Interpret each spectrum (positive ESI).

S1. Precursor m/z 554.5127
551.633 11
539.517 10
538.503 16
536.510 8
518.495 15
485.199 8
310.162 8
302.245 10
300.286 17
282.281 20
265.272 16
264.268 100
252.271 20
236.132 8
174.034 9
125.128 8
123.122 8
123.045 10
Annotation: Assigned ions: 518.495 C34H64NO2+, 264.268 C18H34N+, 123.045 C7H7O2+. Probably Cer 34:1;O3, C34H67NO4, as [M+H]+. (p = 0.74). Elutes at 12.0 min.

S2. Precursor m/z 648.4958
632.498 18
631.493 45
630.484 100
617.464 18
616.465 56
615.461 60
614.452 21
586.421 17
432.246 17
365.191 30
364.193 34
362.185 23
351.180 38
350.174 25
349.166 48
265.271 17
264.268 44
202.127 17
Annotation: Neutral losses: H2O to 630.484. Formula candidates: C37H66N3O6+ (score 0.24, explains 79%). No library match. Elutes at 11.2 min.

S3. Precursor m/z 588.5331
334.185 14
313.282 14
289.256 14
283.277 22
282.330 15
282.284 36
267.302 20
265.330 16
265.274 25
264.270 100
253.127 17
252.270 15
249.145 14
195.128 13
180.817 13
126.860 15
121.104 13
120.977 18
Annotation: Peaks explained: 264.270 C18H34N+, 252.270 C17H34N+. Probably Cer 38:4;O2, C38H69NO3, as [M+H]+. Some main peaks are unassigned, so the spectrum may be mixed. Elutes at 12.0 min.

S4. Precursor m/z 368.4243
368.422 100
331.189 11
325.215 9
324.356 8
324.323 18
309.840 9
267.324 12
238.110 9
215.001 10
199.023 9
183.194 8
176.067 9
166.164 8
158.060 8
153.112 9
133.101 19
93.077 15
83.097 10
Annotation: Tentative composition C25H54N+. Elutes at 11.3 min.

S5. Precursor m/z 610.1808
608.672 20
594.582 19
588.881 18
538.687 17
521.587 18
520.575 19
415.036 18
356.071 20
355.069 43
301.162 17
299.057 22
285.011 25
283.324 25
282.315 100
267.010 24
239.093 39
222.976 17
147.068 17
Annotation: Reads as siloxane background ion. A better scan would help confirm this. (p = 0.88). Elutes at 12.9 min.

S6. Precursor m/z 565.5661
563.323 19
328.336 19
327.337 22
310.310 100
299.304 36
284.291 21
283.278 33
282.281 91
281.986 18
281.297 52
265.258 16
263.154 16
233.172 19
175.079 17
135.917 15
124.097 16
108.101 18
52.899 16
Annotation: Main product ions: 327.337 C20H43N2O+, 310.310 C20H40NO+, 299.304 C18H39N2O+, 282.281 C18H36NO+. Tentative composition C36H73N2O2+. Some main peaks are unassigned, so the spectrum may be mixed. Elutes at 11.0 min.

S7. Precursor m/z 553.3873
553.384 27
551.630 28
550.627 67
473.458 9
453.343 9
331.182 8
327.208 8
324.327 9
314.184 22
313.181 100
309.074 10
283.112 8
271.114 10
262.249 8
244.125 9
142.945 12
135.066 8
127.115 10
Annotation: Tentative composition C33H54NaO5+. A better scan would help confirm this. Elutes at 11.1 min.

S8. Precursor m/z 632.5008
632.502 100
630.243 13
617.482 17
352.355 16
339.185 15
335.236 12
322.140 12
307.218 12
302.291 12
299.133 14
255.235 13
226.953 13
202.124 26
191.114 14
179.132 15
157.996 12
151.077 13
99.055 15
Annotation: Composition C40H67NNaO3+; not identified further. Another ion of the same compound would help confirm this. Elutes at 11.2 min.

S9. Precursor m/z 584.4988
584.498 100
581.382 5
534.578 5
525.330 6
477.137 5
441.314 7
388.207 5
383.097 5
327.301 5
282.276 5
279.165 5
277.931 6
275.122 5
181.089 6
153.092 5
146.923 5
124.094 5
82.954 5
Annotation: Tentative composition C36H67NNaO3+. Another ion of the same compound would help confirm this. Elutes at 11.7 min.

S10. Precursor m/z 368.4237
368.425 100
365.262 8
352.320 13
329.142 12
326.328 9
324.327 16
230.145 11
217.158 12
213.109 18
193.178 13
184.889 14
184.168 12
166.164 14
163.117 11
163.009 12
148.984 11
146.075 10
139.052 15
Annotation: Tentative composition C25H54N+. A better scan would help confirm this. Some main peaks are unassigned, so the spectrum may be mixed. Elutes at 12.4 min.

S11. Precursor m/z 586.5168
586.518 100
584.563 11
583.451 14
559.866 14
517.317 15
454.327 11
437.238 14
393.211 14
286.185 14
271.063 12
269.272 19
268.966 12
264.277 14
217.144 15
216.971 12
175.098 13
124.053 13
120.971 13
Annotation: Composition C36H69NNaO3+; not identified further. Another ion of the same compound would help confirm this. Elutes at 12.9 min.

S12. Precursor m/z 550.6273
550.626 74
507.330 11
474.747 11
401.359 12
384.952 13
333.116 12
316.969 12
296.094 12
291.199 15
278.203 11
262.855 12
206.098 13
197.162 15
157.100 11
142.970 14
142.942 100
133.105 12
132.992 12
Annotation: Tentative composition C38H80N+. Some main peaks are unassigned, so the spectrum may be mixed. Elutes at 10.8 min.

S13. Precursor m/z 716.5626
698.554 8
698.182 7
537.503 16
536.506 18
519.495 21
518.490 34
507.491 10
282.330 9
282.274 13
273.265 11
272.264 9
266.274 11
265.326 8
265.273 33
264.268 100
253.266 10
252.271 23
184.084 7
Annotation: Main product ions: 536.506 C34H66NO3+, 519.495 C38H63+, 518.490 C34H64NO2+, 264.268 C18H34N+. Tentatively the lipid HexCer 34:1;O3 (C40H77NO9, [M+H]+). (p = 0.67). Elutes at 10.8 min.

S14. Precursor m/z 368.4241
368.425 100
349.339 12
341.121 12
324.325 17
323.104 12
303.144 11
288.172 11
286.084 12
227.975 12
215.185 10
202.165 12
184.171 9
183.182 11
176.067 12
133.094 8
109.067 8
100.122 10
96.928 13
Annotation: Tentative composition C25H54N+. A better scan would help confirm this. Some main peaks are unassigned, so the spectrum may be mixed. Elutes at 11.8 min.

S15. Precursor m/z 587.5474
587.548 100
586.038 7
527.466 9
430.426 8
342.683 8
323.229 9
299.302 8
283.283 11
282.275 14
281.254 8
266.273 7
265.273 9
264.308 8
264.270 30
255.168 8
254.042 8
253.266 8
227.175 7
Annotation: Tentative composition C36H72N2NaO2+. Another ion of the same compound would help confirm this. Elutes at 10.9 min.

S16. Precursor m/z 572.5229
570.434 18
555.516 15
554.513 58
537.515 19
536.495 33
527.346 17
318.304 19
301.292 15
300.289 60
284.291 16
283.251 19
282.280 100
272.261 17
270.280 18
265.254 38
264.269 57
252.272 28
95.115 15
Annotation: Neutral losses: H2O to 554.513. Fragment formulas: 554.513 C34H68NO4+, 300.289 C18H38NO2+, 282.280 C18H36NO+, 270.280 C17H36NO+, 265.254 C18H33O+, 264.269 C18H34N+. C34H70NO5+; most likely C34H69NO5 as [M+H]+. No structure assigned. Elutes at 11.3 min.

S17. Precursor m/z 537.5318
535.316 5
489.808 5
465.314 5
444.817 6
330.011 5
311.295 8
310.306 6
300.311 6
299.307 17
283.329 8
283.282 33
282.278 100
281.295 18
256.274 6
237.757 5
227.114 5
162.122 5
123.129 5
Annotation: Tentative composition C34H69N2O2+. A better scan would help confirm this. (p = 0.82). Elutes at 10.8 min.
Chance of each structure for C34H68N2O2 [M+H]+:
N-[2-(hexadecanoylamino)ethyl]hexadecanamide, CCCCCCCCCCCCCCCC(=O)NCCNC(=O)CCCCCCCCCCCCCCC 22%
2-hexyl-N-[2-(2-hexyldecanoylamino)ethyl]decanamide, CCCCCCCCC(CCCCCC)C(=O)NCCNC(=O)C(CCCCCC)CCCCCCCC 5%
something else 73%

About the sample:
Species: Mus musculus
Acquired on: maXis
Extract: ethanol-water (9:1)
Method: extraction ethanol-water (9:1); C18 positive ESI
Genotype: germ free
Health: healthy
Sex: female
Project: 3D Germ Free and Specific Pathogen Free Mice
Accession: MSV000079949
